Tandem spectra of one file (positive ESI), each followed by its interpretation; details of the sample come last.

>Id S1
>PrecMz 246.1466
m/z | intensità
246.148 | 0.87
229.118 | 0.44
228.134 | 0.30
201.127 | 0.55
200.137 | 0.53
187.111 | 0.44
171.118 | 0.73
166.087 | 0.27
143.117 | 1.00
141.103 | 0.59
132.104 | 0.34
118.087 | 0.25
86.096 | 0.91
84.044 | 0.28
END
Tentative composition C10H20N3O4+. Observed at 1.4 min.

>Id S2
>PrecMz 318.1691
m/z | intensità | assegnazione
318.169 | 0.44 | C13H24N3O6+ (precursor)
307.668 | 0.37 | 
300.153 | 0.39 | 
201.126 | 0.59 | C9H17N2O3+
201.090 | 1.00 | C8H13N2O4+
197.129 | 0.41 | C10H17N2O2+
189.125 | 0.75 | C8H17N2O3+
186.091 | 0.47 | C12H12NO+
185.130 | 0.79 | C9H17N2O2+
173.096 | 0.50 | 
157.133 | 0.38 | 
147.075 | 0.44 | 
143.118 | 0.52 | C7H15N2O+
86.098 | 0.76 | C5H12N+
END
C13H24N3O6+; most likely C13H23N3O6 as [M+H]+. No structure assigned. This scan alone may not settle the call. Confidence 0.92. Observed at 1.5 min.

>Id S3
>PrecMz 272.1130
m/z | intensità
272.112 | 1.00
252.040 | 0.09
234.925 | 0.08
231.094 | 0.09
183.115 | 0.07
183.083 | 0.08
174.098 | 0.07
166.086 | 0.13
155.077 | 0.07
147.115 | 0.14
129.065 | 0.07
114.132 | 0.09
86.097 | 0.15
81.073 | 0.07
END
Tentative composition C10H19NNaO6+. Another ion of the same compound would help confirm this. Observed at 1.5 min.

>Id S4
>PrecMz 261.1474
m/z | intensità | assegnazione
261.147 | 0.47 | C11H21N2O5+ (precursor)
244.147 | 0.11 | 
243.137 | 1.00 | C11H19N2O4+
242.156 | 0.27 | 
214.146 | 0.13 | 
198.135 | 0.10 | 
197.132 | 0.67 | 
196.140 | 0.10 | 
142.033 | 0.12 | 
132.103 | 0.50 | C6H14NO2+
129.067 | 0.10 | C5H9N2O2+
102.055 | 0.11 | C4H8NO2+
86.097 | 0.41 | C5H12N+
84.042 | 0.15 | 
END
C11H21N2O5+; most likely C11H20N2O5 as [M+H]+. No structure assigned. This scan alone may not settle the call. Confidence 0.73. Observed at 1.5 min.

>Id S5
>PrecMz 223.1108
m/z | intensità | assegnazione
223.112 | 0.68 | C11H15N2O3+ (precursor)
204.093 | 0.31 | 
186.077 | 0.20 | 
178.048 | 0.12 | 
176.107 | 0.19 | 
166.087 | 0.45 | C9H12NO2+
159.969 | 0.11 | 
144.074 | 0.14 | 
143.116 | 0.15 | 
138.056 | 0.33 | C7H8NO2+
130.088 | 0.11 | C6H12NO2+
129.102 | 0.33 | 
120.083 | 1.00 | C8H10N+
84.081 | 0.14 | C5H10N+
END
Tentatively Glycyl-phenylalanine, NCC(=O)NC(Cc1ccccc1)C(=O)O or a related isomer (C11H14N2O3, [M+H]+). This scan alone may not settle the call. Confidence 0.51. Observed at 1.5 min.
Possible structures for C11H14N2O3 [M+H]+ (probability): Glycyl-phenylalanine, NCC(=O)NC(Cc1ccccc1)C(=O)O: 0.51; not listed: 0.49

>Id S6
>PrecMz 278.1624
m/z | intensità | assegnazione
278.159 | 0.20 | 
276.157 | 0.12 | 
262.109 | 0.19 | 
261.153 | 0.25 | 
260.154 | 1.00 | C12H22NO5+
243.145 | 0.11 | 
242.143 | 0.19 | 
234.109 | 0.10 | 
232.165 | 0.10 | 
215.148 | 0.14 | 
214.145 | 0.27 | C11H20NO3+
196.133 | 0.12 | C11H18NO2+
120.082 | 0.16 | C8H10N+
86.098 | 0.17 | C5H12N+
END
C12H24NO6+; most likely C12H23NO6 as [M+H]+. No structure assigned. This scan alone may not settle the call. Confidence 0.91. Observed at 1.5 min.

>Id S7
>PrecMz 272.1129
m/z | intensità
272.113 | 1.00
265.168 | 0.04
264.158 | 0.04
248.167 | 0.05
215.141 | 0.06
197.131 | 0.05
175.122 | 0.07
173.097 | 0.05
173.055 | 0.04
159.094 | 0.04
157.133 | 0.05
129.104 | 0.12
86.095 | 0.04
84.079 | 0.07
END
Tentative composition C10H19NNaO6+. Another ion of the same compound would help confirm this. Observed at 1.5 min.

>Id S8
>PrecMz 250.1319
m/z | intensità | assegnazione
230.125 | 0.16 | 
207.109 | 0.17 | 
204.088 | 1.00 | C8H14NO5+
186.077 | 0.40 | C8H12NO4+
168.072 | 0.17 | 
148.101 | 0.15 | 
144.067 | 0.37 | C6H10NO3+
138.056 | 0.38 | C7H8NO2+
126.055 | 0.48 | C6H8NO2+
120.080 | 0.29 | 
110.073 | 0.36 | 
104.057 | 0.41 | 
86.095 | 0.15 | 
84.044 | 0.18 | C4H6NO+
END
[M+H]+ of C10H19NO6; best candidate, uncertain: CCOC1OC(CO)C(O)C(O)C1NC(C)=O. Class: Organooxygen compounds. This scan alone may not settle the call. Confidence 0.60. Observed at 1.5 min.
Possible structures for C10H19NO6 [M+H]+ (probability): CCOC1OC(CO)C(O)C(O)C1NC(C)=O: 0.60; COC1OC(CO)C(O)C(OC)C1NC(C)=O: 0.03; not listed: 0.37

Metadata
Organism: Mus musculus
Instrument: maXis
Preparation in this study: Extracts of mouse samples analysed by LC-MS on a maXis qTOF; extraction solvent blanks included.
Model: MUP-uPA
Genotype: Cd8a knockout
Study: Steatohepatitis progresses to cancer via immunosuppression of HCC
Keywords: HCC, NAFLD, NASH
Repository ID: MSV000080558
